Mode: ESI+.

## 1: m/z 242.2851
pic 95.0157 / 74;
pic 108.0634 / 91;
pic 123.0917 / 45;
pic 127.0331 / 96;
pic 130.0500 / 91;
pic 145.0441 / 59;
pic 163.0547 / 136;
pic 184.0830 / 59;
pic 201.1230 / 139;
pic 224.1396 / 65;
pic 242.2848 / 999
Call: Tentative composition C16H36N+. tR 405 s.

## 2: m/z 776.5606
pic 79.0546 / 315 [C6H7+];
pic 81.0691 / 337 [C6H9+];
pic 83.0848 / 89 [C6H11+];
pic 86.0969 / 204 [C5H12N+];
pic 91.0539 / 280 [C7H7+];
pic 93.0704 / 149 [C7H9+];
pic 94.0732 / 59;
pic 95.0853 / 216 [C7H11+];
pic 97.0656 / 98 [C6H9O+];
pic 105.0697 / 85 [C8H9+];
pic 109.0991 / 55;
pic 117.0698 / 77 [C9H9+];
pic 119.0859 / 120 [C9H11+];
pic 121.1029 / 73;
pic 125.0010 / 180;
pic 129.0714 / 48;
pic 131.0880 / 99;
pic 133.1018 / 133 [C10H13+];
pic 135.1184 / 49;
pic 137.1334 / 57 [C10H17+];
pic 145.1020 / 71 [C11H13+];
pic 147.1190 / 58;
pic 184.0740 / 999 [C5H15NO4P+];
pic 294.3141 / 138;
pic 307.2998 / 48 [C21H39O+];
pic 385.2755 / 317 [C25H37O3+];
pic 386.2794 / 107;
pic 774.8705 / 85
Call: Tentative composition C45H79NO7P+. Likely class: Glycerophospholipids. tR 408 s.

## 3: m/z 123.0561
pic 78.0349 / 123 [C5H4N+];
pic 79.0547 / 25;
pic 80.0502 / 999 [C5H6N+];
pic 81.0291 / 48;
pic 81.0437 / 78;
pic 82.0650 / 46;
pic 83.0602 / 208;
pic 86.0314 / 22;
pic 96.0457 / 174;
pic 105.0680 / 25;
pic 106.0575 / 34;
pic 107.0613 / 33;
pic 119.0601 / 42;
pic 123.0558 / 930 [C6H7N2O+ (precursor)]
Call: [M+H]+ of C6H6N2O, probably Nicotinamide, NC(=O)c1cccnc1. Likely class: Pyridines and derivatives. tR 410 s.
Candidates for C6H6N2O [M+H]+, with the chance of each: Nicotinamide, NC(=O)c1cccnc1, p=0.86; not listed, p=0.14

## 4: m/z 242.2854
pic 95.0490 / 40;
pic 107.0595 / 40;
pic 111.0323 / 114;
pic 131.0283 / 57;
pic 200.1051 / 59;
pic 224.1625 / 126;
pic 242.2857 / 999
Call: Tentative composition C16H36N+. tR 416 s.

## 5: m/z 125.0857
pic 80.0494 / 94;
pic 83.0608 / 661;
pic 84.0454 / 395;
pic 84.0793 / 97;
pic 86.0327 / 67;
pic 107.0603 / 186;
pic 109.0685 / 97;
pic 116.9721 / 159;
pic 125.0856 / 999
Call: Fragments with one fitting formula: 84.0454 C4H6NO+. tR 417 s.

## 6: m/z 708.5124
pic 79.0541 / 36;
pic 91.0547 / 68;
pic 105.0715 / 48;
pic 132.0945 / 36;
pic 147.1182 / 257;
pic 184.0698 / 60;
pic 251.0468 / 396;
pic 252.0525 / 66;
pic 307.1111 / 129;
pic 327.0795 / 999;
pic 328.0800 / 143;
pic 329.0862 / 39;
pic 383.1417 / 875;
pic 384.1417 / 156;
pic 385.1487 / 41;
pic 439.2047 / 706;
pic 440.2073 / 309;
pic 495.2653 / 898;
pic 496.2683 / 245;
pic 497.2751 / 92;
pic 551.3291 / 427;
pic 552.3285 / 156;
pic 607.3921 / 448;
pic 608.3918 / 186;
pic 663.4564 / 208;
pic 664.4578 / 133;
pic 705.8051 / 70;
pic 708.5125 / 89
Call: Losses from the precursor: C2H7N to 663.4564. Fragments with one fitting formula: 147.1182 C11H15+, 91.0547 C7H7+. tR 421 s.

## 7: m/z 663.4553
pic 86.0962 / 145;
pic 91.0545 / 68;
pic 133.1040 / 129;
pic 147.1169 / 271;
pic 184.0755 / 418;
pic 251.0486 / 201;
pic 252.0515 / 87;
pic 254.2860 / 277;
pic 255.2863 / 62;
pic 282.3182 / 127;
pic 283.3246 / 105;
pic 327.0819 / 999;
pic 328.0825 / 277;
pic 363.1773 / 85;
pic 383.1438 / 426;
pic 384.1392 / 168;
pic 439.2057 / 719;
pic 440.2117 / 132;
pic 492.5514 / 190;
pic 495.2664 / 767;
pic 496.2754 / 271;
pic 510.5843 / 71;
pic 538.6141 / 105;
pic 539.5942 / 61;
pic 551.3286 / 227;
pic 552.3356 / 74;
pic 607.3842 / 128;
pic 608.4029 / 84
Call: Fragments with one fitting formula: 147.1169 C11H15+, 91.0545 C7H7+, 86.0962 C5H12N+. tR 423 s.

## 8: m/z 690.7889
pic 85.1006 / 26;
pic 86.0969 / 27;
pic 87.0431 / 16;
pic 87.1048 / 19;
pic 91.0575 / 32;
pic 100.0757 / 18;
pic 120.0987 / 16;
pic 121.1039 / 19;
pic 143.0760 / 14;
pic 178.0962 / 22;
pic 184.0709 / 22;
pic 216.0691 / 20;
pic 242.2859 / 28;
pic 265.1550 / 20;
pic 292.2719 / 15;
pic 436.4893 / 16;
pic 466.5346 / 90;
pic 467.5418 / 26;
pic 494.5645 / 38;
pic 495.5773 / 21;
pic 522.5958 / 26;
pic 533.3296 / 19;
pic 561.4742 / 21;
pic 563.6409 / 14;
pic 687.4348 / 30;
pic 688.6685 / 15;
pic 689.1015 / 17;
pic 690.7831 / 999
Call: Tentative composition C48H100N+. This scan alone may not settle the call. tR 426 s.

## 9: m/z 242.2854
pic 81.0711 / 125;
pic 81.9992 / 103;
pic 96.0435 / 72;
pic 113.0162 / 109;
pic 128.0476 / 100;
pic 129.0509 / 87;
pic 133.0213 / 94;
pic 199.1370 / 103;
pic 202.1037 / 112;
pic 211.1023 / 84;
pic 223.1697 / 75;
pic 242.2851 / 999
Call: Tentative composition C16H36N+. tR 427 s.

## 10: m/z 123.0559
pic 78.0337 / 202 [C5H4N+];
pic 80.0494 / 999 [C5H6N+];
pic 80.9419 / 35;
pic 81.0528 / 41;
pic 82.0624 / 30;
pic 83.0593 / 203;
pic 95.0480 / 36;
pic 96.0438 / 166 [C5H6NO+];
pic 98.9498 / 53;
pic 107.0712 / 27;
pic 123.0559 / 971 [C6H7N2O+ (precursor)]
Call: [M+H]+ of C6H6N2O, probably Nicotinamide, NC(=O)c1cccnc1. Likely class: Pyridines and derivatives. tR 430 s.
Candidates for C6H6N2O [M+H]+, with the chance of each: Nicotinamide, NC(=O)c1cccnc1, p=0.88; not listed, p=0.12

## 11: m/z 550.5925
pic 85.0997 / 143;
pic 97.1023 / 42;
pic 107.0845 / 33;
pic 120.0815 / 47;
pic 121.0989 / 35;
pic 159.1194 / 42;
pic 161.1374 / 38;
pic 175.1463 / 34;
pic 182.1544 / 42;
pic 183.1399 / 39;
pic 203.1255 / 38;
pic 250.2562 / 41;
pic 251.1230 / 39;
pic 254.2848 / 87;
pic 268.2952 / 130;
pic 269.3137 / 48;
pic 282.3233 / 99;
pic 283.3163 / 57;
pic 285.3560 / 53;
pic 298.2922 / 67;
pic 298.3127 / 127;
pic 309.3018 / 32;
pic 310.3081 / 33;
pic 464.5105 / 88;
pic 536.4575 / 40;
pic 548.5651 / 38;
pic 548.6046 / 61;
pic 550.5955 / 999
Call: Tentative composition C37H76NO+. tR 432 s.

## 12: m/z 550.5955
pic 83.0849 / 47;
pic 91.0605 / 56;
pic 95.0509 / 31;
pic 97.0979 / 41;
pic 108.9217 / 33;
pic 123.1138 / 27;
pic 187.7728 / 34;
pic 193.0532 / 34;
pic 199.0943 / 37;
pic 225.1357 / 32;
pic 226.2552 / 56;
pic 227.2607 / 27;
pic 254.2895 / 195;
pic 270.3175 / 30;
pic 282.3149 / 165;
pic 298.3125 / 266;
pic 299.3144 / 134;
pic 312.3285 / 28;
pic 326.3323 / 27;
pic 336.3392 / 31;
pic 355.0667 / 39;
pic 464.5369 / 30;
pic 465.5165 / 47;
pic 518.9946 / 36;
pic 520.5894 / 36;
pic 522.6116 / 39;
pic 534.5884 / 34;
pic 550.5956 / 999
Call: Tentative composition C37H76NO+. This scan alone may not settle the call. tR 433 s.

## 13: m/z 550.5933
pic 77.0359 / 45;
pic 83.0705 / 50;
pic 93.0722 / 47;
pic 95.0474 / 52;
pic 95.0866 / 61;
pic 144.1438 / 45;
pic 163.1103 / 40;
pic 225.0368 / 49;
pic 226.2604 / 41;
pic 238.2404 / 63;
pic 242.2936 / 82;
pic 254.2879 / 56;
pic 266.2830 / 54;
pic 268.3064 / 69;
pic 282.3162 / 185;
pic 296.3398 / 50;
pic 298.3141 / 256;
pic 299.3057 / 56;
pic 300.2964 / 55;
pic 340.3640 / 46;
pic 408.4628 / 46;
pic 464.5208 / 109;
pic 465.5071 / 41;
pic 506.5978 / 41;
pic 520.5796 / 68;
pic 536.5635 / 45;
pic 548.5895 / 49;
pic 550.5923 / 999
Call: Tentative composition C37H76NO+. tR 434 s.

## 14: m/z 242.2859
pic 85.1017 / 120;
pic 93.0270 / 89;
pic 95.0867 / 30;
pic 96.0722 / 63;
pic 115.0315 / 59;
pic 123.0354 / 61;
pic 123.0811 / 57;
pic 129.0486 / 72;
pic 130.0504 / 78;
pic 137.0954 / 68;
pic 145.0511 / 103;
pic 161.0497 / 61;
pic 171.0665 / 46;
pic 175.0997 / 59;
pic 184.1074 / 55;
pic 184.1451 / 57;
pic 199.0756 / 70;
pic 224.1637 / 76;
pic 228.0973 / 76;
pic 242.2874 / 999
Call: Fragments with one fitting formula: 85.1017 C6H13+. tR 434 s.

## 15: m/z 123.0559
pic 80.0500 / 980 [C5H6N+];
pic 83.0589 / 150;
pic 95.0616 / 44 [C5H7N2+];
pic 96.0452 / 310 [C5H6NO+];
pic 107.0593 / 49;
pic 123.0559 / 999 [C6H7N2O+ (precursor)]
Call: [M+H]+ of C6H6N2O; best candidate, uncertain: Nicotinamide, NC(=O)c1cccnc1. This scan alone may not settle the call. tR 435 s.
Candidates for C6H6N2O [M+H]+, with the chance of each: Nicotinamide, NC(=O)c1cccnc1, p=0.65; not listed, p=0.35

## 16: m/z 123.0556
pic 78.0337 / 258 [C5H4N+];
pic 79.0324 / 55;
pic 79.0551 / 46;
pic 80.0492 / 999 [C5H6N+];
pic 81.0444 / 48 [C4H5N2+];
pic 82.0645 / 77;
pic 83.0592 / 326;
pic 84.0649 / 53;
pic 94.0573 / 35;
pic 95.0230 / 42;
pic 96.0437 / 238 [C5H6NO+];
pic 105.0734 / 102;
pic 106.0640 / 39;
pic 107.0579 / 85;
pic 111.0320 / 48;
pic 123.0551 / 994 [C6H7N2O+ (precursor)]
Call: [M+H]+ of C6H6N2O, probably Nicotinamide, NC(=O)c1cccnc1. Likely class: Pyridines and derivatives. This scan alone may not settle the call. tR 436 s.
Candidates for C6H6N2O [M+H]+, with the chance of each: Nicotinamide, NC(=O)c1cccnc1, p=0.83; Isonicotinamide, NC(=O)c1ccncc1, p=0.05; not listed, p=0.12

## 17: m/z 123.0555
pic 78.0342 / 259 [C5H4N+];
pic 80.0489 / 833 [C5H6N+];
pic 83.0593 / 131;
pic 96.0449 / 131 [C5H6NO+];
pic 106.0284 / 62 [C6H4NO+];
pic 107.0624 / 60;
pic 123.0552 / 999 [C6H7N2O+ (precursor)]
Call: [M+H]+ of C6H6N2O, probably Nicotinamide, NC(=O)c1cccnc1. tR 437 s.
Candidates for C6H6N2O [M+H]+, with the chance of each: Nicotinamide, NC(=O)c1cccnc1, p=0.88; not listed, p=0.12

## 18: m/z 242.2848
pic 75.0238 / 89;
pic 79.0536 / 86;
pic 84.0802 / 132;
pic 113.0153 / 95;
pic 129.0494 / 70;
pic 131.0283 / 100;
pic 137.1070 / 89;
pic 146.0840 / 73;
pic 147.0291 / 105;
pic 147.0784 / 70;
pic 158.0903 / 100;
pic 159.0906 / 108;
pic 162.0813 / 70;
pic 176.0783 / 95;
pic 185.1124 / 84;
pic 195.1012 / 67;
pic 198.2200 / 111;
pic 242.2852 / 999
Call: Composition C16H36N+; not identified further. tR 437 s.

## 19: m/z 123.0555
pic 78.0380 / 94;
pic 79.0531 / 51;
pic 80.0495 / 864 [C5H6N+];
pic 81.0535 / 26;
pic 82.0654 / 44;
pic 83.0591 / 246;
pic 85.0274 / 50;
pic 96.0452 / 230 [C5H6NO+];
pic 97.0464 / 43;
pic 105.0658 / 51;
pic 107.0572 / 38;
pic 108.0689 / 62;
pic 123.0563 / 999 [C6H7N2O+ (precursor)]
Call: [M+H]+ of C6H6N2O, probably Nicotinamide, NC(=O)c1cccnc1. Likely class: Pyridines and derivatives. This scan alone may not settle the call. tR 438 s.
Candidates for C6H6N2O [M+H]+, with the chance of each: Nicotinamide, NC(=O)c1cccnc1, p=0.85; not listed, p=0.15

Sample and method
Instrument: maXis
Study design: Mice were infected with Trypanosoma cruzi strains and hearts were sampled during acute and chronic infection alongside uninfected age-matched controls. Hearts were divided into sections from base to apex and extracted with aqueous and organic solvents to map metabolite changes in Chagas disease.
Run type: blank
Study: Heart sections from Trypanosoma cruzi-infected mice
